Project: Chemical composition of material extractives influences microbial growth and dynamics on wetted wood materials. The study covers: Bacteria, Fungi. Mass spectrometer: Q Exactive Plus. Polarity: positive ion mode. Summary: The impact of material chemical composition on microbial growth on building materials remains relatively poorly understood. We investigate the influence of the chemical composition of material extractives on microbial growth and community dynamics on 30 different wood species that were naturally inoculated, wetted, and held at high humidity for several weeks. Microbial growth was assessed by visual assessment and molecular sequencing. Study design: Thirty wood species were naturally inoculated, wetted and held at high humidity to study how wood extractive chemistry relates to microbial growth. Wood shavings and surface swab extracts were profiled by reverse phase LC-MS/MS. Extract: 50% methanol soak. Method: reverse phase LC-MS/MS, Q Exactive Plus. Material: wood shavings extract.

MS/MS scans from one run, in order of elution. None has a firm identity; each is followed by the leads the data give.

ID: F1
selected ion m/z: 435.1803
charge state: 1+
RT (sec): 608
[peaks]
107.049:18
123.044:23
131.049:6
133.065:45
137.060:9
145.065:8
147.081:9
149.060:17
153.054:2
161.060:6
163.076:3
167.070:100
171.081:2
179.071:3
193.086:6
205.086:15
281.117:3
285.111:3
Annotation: Ion C26H27O6+, likely [M+H]+ of C26H26O6; structure open. Confidence 0.73.
Assigned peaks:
107.049 C7H7O+
123.044 C7H7O2+
131.049 C9H7O+
133.065 C9H9O+
137.060 C8H9O2+
145.065 C10H9O+
147.081 C10H11O+
149.060 C9H9O2+
161.060 C10H9O2+
167.070 C9H11O3+
193.086 C11H13O3+
205.086 C12H13O3+

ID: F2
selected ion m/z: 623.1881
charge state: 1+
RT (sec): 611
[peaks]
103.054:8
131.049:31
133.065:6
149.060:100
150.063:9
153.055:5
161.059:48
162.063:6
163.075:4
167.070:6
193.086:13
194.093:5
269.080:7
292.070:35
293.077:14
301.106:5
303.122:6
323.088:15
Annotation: Ion formula probably C34H32NaO10+. Another ion of the same compound would help confirm this. Confidence 0.50.
Assigned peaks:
103.054 C8H7+
131.049 C9H7O+
133.065 C9H9O+
149.060 C9H9O2+
153.055 C8H9O3+
161.059 C10H9O2+
167.070 C9H11O3+
193.086 C11H13O3+

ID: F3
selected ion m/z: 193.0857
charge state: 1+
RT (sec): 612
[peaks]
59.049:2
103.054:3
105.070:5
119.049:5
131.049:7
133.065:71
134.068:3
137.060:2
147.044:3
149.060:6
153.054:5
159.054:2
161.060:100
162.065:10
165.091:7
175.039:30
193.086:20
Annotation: [M+H-H2O]+ of C11H14O4; probably Sinapyl alcohol, COc1cc(C=CCO)cc(OC)c1O or a near isomer. Confidence 0.70.
Assigned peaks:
105.070 C8H9+ (C3H4O3 lost)
119.049 C8H7O+ (C3H6O2 lost)
131.049 C9H7O+ (C2H6O2 lost)
133.065 C9H9O+ (C2H4O2 lost)
149.060 C9H9O2+ (C2H4O lost)
153.054 C8H9O3+ (C3H4 lost)
161.060 C10H9O2+ (CH4O lost)
165.091 C10H13O2+ (CO lost)
193.086 C11H13O3+ (precursor)
Ranked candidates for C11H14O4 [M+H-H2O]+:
0.34 Sinapyl alcohol, COc1cc(C=CCO)cc(OC)c1O
0.66 not listed

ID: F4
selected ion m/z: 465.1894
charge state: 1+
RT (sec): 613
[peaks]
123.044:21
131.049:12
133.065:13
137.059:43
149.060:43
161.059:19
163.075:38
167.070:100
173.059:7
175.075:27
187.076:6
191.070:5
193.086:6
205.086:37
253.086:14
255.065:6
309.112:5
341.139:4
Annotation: Ion formula probably C27H29O7+. Confidence 0.81.
Assigned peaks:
123.044 C7H7O2+
131.049 C9H7O+
133.065 C9H9O+
137.059 C8H9O2+
149.060 C9H9O2+
161.059 C10H9O2+
163.075 C10H11O2+
167.070 C9H11O3+
173.059 C11H9O2+
175.075 C11H11O2+
187.076 C12H11O2+
191.070 C11H11O3+
193.086 C11H13O3+
205.086 C12H13O3+
253.086 C16H13O3+
255.065 C15H11O4+
309.112 C19H17O4+
341.139 C20H21O5+
Ranked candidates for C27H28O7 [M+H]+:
0.15 COc1cc(C2Oc3c(cc4c(c3C)OC(c3ccc(O)cc3)CC4)CC2O)cc(OC)c1O
0.85 not listed

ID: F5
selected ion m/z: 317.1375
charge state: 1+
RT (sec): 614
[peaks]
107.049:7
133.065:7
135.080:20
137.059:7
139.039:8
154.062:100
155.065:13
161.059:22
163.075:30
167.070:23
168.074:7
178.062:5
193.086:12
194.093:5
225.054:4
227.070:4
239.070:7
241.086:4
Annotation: Ion C18H21O5+, likely [M+H]+ of C18H20O5; structure open. Confidence 0.79.
Assigned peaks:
107.049 C7H7O+
133.065 C9H9O+
135.080 C9H11O+
137.059 C8H9O2+
139.039 C7H7O3+
161.059 C10H9O2+
163.075 C10H11O2+
167.070 C9H11O3+
193.086 C11H13O3+
239.070 C15H11O3+ (C3H10O2 lost)

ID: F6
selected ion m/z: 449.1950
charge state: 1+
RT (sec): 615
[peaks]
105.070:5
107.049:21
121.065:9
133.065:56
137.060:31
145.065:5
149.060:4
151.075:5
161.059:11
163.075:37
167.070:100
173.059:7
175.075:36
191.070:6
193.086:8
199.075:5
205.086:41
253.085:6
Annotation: Ion formula probably C27H29O6+. Confidence 0.69.
Assigned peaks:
105.070 C8H9+
107.049 C7H7O+
121.065 C8H9O+
133.065 C9H9O+
137.060 C8H9O2+
145.065 C10H9O+
149.060 C9H9O2+
151.075 C9H11O2+
161.059 C10H9O2+
163.075 C10H11O2+
167.070 C9H11O3+
173.059 C11H9O2+
175.075 C11H11O2+
191.070 C11H11O3+
193.086 C11H13O3+
199.075 C13H11O2+
205.086 C12H13O3+
253.085 C16H13O3+

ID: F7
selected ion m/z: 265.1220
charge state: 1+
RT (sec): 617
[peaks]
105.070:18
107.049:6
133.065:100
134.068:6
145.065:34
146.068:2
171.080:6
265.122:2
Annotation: Ion formula probably C18H17O2+. Confidence 0.80.
Assigned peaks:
105.070 C8H9+
107.049 C7H7O+
133.065 C9H9O+
145.065 C10H9O+
171.080 C12H11O+ (C6H6O lost)
265.122 C18H17O2+ (precursor)

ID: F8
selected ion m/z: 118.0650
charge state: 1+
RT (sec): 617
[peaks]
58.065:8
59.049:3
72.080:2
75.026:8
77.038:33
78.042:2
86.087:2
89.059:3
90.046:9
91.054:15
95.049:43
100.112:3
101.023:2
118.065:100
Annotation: The ion is C8H8N+.

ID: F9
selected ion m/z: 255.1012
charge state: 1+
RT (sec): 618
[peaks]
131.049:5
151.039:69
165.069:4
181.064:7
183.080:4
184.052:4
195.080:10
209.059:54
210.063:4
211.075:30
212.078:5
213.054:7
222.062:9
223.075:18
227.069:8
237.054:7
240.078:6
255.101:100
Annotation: Ion C16H15O3+, likely [M+H]+ of C16H14O3; structure open. Confidence 0.84.
Assigned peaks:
131.049 C9H7O+
151.039 C8H7O3+
165.069 C13H9+ (C3H6O3 lost)
181.064 C13H9O+ (C3H6O2 lost)
183.080 C13H11O+ (C3H4O2 lost)
195.080 C14H11O+ (C2H4O2 lost)
209.059 C14H9O2+ (C2H6O lost)
211.075 C14H11O2+ (C2H4O lost)
213.054 C13H9O3+ (C3H6 lost)
223.075 C15H11O2+ (CH4O lost)
227.069 C14H11O3+ (C2H4 lost)
255.101 C16H15O3+ (precursor)
Ranked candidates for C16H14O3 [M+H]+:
0.16 4-methoxydalbergione, C=CC(C1=CC(=O)C(OC)=CC1=O)c1ccccc1
0.04 1-(2-hydroxy-5-methoxyphenyl)-3-phenylprop-2-en-1-one, COc1ccc(O)c(C(=O)C=Cc2ccccc2)c1
0.80 not listed

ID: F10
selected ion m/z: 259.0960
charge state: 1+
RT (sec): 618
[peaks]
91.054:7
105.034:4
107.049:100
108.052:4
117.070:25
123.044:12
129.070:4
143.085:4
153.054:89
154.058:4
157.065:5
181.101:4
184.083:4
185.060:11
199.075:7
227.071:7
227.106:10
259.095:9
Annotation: Ion C15H15O4+, likely [M+H]+ of C15H14O4; structure open. Confidence 0.71.
Assigned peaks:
91.054 C7H7+
107.049 C7H7O+
117.070 C9H9+
123.044 C7H7O2+
129.070 C10H9+
143.085 C11H11+
153.054 C8H9O3+
157.065 C11H9O+
185.060 C12H9O2+ (C3H6O2 lost)
199.075 C13H11O2+ (C2H4O2 lost)
227.071 C14H11O3+ (CH4O lost)
259.095 C15H15O4+ (precursor)
Ranked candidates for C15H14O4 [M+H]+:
0.08 Davidigenin, O=C(CCc1ccc(O)cc1)c1ccc(O)cc1O
0.04 COC1=CC(=O)CC2(CCc3ccccc3O2)C1=O
0.88 not listed

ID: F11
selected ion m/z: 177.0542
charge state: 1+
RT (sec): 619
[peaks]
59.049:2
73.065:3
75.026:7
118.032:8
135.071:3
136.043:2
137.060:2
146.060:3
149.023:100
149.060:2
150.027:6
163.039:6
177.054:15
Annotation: [M+H-H2O]+ of C10H10O4; best candidate, uncertain: Monoethyl phthalate, CCOC(=O)c1ccccc1C(=O)O. Confidence 0.61.
Assigned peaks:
149.023 C8H5O3+ (C2H4 lost)
163.039 C9H7O3+ (CH2 lost)
177.054 C10H9O3+ (precursor)
Ranked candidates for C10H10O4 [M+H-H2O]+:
0.61 Monoethyl phthalate, CCOC(=O)c1ccccc1C(=O)O
0.39 not listed

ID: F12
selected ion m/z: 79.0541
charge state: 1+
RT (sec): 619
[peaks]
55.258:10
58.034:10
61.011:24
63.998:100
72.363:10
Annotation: The ion is C6H7+. May be an in-source fragment.

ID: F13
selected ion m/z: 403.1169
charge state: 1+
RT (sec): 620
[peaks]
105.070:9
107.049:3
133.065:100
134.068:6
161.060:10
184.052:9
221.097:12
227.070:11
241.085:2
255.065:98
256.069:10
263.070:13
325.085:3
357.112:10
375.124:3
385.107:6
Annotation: Ion formula probably C24H19O6+. Confidence 0.57.
Assigned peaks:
105.070 C8H9+
133.065 C9H9O+
161.060 C10H9O2+
221.097 C16H13O+
227.070 C14H11O3+
255.065 C15H11O4+
263.070 C17H11O3+
357.112 C23H17O4+ (CH2O2 lost)
385.107 C24H17O5+ (H2O lost)

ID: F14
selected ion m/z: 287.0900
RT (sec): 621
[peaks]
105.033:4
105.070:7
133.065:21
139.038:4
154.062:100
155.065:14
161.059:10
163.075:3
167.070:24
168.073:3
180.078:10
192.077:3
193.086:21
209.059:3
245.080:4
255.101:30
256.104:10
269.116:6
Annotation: Ion formula probably C16H15O5+. Confidence 0.66.
Assigned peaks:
105.070 C8H9+
133.065 C9H9O+
161.059 C10H9O2+
167.070 C9H11O3+
245.080 C14H13O4+ (C2H2O lost)

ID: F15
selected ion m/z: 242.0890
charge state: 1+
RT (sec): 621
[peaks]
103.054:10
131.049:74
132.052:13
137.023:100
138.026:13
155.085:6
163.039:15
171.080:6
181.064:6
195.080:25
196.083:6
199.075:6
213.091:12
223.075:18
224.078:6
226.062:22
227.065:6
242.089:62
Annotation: Ion formula probably C15H13O3+. The selected precursor is its M+1 isotope peak. Confidence 0.69.
